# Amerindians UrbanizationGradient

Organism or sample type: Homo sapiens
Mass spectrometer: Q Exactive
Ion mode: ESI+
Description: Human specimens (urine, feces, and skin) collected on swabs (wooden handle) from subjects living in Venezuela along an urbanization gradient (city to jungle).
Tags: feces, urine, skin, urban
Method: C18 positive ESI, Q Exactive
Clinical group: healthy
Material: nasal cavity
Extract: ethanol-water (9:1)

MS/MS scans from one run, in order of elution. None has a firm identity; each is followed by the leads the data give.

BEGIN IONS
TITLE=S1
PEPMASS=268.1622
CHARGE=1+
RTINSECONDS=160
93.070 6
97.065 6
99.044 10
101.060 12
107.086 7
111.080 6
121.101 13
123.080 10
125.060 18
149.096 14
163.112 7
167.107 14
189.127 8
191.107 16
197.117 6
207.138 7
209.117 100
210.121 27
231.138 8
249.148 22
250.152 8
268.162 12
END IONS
Ion formula probably C15H23O4+. The selected precursor is its M+1 isotope peak.

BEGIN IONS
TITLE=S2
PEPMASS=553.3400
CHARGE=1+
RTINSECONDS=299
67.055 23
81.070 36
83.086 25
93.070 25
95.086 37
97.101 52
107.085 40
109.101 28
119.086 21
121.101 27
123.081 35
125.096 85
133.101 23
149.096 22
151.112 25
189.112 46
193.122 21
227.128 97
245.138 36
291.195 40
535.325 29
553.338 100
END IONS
Low-mass fragments fit 119.086 C9H11+, 109.101 C8H13+, 107.085 C8H11+, 97.101 C7H13+, 95.086 C7H11+, 93.070 C7H9+, 83.086 C6H11+, 81.070 C6H9+, 67.055 C5H7+. Ranked ion formulas (unconfirmed): C29H50N2O6P+, score 0.48; C30H49O9+, score 0.19.

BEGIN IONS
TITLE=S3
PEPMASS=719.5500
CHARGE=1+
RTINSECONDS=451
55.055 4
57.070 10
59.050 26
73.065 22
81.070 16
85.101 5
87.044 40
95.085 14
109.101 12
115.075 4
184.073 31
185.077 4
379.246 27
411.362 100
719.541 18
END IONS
Low-mass fragments fit 109.101 C8H13+, 95.085 C7H11+, 87.044 C4H7O2+, 85.101 C6H13+, 81.070 C6H9+, 73.065 C4H9O+, 59.050 C3H7O+, 57.070 C4H9+.

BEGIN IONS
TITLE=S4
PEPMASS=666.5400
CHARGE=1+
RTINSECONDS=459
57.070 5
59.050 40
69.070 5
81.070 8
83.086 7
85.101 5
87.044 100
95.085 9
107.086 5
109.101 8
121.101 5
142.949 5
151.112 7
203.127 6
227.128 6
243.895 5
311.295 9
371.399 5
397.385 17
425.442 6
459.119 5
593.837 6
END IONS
Low-mass fragments fit 151.112 C10H15O+, 109.101 C8H13+, 95.085 C7H11+, 87.044 C4H7O2+, 83.086 C6H11+, 81.070 C6H9+, 59.050 C3H7O+.
